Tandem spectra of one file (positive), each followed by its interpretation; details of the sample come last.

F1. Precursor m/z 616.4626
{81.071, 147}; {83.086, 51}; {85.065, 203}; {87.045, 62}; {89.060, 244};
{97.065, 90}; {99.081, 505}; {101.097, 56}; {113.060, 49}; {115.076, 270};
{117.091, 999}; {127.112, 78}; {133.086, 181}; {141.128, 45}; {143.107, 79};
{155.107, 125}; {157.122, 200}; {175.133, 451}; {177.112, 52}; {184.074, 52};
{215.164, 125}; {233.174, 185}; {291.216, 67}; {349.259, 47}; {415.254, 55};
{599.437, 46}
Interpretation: Tentatively PPG (10), CC(O)COC(C)COC(C)COC(C)COC(C)COC(C)COC(C)COC(C)COC(C)COC(C)CO or a related isomer (C30H62O11, [M+NH4]+). Class: Organooxygen compounds. Confidence 0.51. It comes off at 9.2 min.

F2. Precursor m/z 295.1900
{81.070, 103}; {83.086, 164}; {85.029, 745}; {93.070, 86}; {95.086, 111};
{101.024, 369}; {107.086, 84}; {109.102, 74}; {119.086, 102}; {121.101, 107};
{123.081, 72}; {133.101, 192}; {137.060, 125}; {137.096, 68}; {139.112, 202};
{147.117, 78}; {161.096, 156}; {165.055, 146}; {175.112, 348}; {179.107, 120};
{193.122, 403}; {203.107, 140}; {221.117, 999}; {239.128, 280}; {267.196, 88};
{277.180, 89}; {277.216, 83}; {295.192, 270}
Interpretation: Mass differences fit C4H8 to 239.128. Ion C17H27O4+, likely [M+H]+ of C17H26O4; structure open. Confidence 0.85. It comes off at 9.6 min.

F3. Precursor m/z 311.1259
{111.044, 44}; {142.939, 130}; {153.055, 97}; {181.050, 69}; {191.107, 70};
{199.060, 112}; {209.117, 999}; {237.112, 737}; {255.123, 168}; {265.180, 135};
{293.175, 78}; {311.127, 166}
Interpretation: Best ion formula, uncertain: C19H19O4+. It comes off at 9.7 min.

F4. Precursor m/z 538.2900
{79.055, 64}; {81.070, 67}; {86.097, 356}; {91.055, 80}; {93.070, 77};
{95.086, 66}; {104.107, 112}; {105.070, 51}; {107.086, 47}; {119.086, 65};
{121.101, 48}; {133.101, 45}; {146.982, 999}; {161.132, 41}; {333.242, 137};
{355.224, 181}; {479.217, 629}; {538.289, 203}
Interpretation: Ion C26H46NNaO7P+, likely [M+Na]+ of C26H46NO7P; structure open. Class: Glycerophospholipids. Confidence 0.96. It comes off at 9.4 min.

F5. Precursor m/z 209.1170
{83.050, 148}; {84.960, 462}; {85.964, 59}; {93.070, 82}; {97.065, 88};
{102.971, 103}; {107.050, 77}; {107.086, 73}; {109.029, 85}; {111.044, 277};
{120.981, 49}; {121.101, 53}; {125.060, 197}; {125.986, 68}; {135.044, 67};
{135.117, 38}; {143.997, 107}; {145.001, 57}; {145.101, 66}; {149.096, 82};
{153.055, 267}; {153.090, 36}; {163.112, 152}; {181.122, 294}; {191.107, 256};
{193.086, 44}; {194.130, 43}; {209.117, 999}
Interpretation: Mass differences fit H2O to 191.107, CO to 181.122, CH2O2 to 163.112, C4H8 to 153.055. Composition C12H17O3+; not identified further. Confidence 0.99. It comes off at 9.2 min.

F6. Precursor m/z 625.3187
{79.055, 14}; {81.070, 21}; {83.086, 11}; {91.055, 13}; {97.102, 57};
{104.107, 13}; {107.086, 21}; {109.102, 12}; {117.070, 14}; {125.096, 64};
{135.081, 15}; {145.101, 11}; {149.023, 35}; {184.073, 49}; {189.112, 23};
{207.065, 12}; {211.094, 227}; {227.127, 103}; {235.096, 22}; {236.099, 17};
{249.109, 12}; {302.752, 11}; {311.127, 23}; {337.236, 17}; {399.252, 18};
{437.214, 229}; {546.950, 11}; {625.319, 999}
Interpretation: Best ion formula, uncertain: C30H50NaO12+. It comes off at 9.6 min.

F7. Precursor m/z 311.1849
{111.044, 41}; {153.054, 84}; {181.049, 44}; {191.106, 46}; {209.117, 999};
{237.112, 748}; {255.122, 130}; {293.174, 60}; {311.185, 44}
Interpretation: Mass differences fit C4H8 to 255.122. Ion C17H27O5+, likely [M+H]+ of C17H26O5; structure open. Confidence 0.83. It comes off at 9.3 min.

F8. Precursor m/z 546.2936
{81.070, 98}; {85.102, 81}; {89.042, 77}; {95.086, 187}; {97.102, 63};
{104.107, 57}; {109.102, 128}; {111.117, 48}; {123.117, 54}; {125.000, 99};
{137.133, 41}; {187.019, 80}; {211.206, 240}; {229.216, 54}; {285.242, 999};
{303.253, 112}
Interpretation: Tentatively the lipid SQMG 14:0 (C23H44O11S, [M+NH4]+). Confidence 0.65. It comes off at 9.6 min.

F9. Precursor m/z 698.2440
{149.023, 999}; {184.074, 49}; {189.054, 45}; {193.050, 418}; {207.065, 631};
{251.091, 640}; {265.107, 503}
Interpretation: Candidate ion formulas, none certain: C35H40NO14+ (90% of fragment height). It comes off at 9.5 min.

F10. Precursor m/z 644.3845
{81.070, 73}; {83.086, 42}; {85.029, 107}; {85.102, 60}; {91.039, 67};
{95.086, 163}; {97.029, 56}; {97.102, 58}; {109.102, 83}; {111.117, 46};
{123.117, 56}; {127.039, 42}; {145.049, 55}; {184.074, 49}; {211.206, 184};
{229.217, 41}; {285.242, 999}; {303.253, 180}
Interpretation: Best ion formula, uncertain: C29H58NO14+. It comes off at 9.5 min.

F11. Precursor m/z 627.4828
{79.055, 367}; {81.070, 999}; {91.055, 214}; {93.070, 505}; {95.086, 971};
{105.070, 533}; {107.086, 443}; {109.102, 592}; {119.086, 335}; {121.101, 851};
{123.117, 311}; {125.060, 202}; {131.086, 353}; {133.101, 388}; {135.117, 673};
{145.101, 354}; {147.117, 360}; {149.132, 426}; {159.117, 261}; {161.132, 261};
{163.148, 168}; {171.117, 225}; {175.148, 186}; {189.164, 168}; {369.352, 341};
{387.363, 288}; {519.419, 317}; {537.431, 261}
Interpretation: Low-mass fragments fit 135.117 C10H15+, 121.101 C9H13+, 109.102 C8H13+, 95.086 C7H11+, 81.070 C6H9+. Candidate ion formulas, none certain: C36H67O8+ (92% of fragment height). Top candidate: [M+H]+ of C36H66O8. It comes off at 9.5 min.

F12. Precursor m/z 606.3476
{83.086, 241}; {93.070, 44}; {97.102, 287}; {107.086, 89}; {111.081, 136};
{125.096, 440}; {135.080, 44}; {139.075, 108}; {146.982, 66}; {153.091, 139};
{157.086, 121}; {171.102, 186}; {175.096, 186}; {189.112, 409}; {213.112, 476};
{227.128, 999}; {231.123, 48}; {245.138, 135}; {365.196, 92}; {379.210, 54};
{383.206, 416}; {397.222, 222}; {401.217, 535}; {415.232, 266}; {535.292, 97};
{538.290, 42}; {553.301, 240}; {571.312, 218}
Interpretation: Mass differences fit H2O + NH3 to 571.312. Best ion formula, uncertain: C29H52NO12+. It comes off at 9.3 min.

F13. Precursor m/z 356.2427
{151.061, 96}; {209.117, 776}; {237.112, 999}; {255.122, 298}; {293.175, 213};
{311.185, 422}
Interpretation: Mass differences fit C2H7N to 311.185. Ion C19H34NO5+, likely [M+NH4]+ of C19H30O5; structure open. Confidence 0.87. It comes off at 9.2 min.

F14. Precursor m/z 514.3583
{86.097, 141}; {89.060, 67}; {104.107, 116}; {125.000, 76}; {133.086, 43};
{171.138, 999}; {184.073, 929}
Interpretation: Low-mass fragments fit 104.107 C5H14NO+, 89.060 C4H9O2+, 86.097 C5H12N+. It comes off at 9.2 min.

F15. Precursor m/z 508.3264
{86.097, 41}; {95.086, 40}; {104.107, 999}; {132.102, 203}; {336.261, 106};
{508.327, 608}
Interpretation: Tentatively CCC=CCC=CCC=CCC=CCC=CCC(=O)OCC(O)COC(OCC[N+](C)(C)C)C(=O)[O-] or a related isomer (C28H45NO7, [M+H]+). Confidence 0.69. It comes off at 9.6 min.
Chance of each structure for C28H45NO7 [M+H]+: CCC=CCC=CCC=CCC=CCC=CCC(=O)OCC(O)COC(OCC[N+](C)(C)C)C(=O)[O-] 69%; not listed 31%

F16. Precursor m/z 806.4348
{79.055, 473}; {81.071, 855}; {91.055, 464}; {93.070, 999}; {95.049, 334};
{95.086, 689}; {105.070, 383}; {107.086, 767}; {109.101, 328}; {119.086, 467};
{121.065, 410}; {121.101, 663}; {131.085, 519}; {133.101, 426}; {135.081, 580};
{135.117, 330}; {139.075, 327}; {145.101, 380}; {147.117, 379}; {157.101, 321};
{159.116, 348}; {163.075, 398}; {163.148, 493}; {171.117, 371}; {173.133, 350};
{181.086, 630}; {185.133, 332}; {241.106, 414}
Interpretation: Low-mass fragments fit 121.101 C9H13+, 107.086 C8H11+, 95.086 C7H11+, 93.070 C7H9+, 81.071 C6H9+. It comes off at 9.4 min.

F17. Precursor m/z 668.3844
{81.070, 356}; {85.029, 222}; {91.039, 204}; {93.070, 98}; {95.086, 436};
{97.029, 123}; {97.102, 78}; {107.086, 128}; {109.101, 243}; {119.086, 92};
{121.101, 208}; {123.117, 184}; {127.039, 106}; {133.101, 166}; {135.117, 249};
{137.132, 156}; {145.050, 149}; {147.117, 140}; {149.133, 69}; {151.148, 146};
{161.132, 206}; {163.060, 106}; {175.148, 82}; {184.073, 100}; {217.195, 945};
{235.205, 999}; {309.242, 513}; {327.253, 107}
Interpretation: Best ion formula, uncertain: C31H58NO14+. It comes off at 9.4 min.

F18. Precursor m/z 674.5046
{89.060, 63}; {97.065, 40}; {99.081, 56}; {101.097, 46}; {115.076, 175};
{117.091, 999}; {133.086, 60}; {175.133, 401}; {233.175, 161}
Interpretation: [M+NH4]+ of C33H68O12, probably PPG (11), CC(O)COC(C)COC(C)COC(C)COC(C)COC(C)COC(C)COC(C)COC(C)COC(C)COC(C)CO. Class: Organooxygen compounds. Confidence 0.71. It comes off at 9.5 min.
Chance of each structure for C33H68O12 [M+NH4]+: PPG (11), CC(O)COC(C)COC(C)COC(C)COC(C)COC(C)COC(C)COC(C)COC(C)COC(C)COC(C)CO 71%; not listed 29%

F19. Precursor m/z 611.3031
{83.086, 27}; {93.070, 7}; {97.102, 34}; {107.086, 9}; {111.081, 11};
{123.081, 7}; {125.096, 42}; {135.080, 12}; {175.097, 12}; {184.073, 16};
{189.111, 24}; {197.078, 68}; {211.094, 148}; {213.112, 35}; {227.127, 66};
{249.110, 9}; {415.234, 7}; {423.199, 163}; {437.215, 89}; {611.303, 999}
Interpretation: Best ion formula, uncertain: C29H48NaO12+. It comes off at 9.4 min.

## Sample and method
Source given for the study: environmental samples
MS platform: Q Exactive
Preparation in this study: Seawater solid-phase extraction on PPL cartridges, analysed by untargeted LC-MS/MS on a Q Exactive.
Material: coastal sea water DOM
Extract: PPL solid-phase extraction
Study: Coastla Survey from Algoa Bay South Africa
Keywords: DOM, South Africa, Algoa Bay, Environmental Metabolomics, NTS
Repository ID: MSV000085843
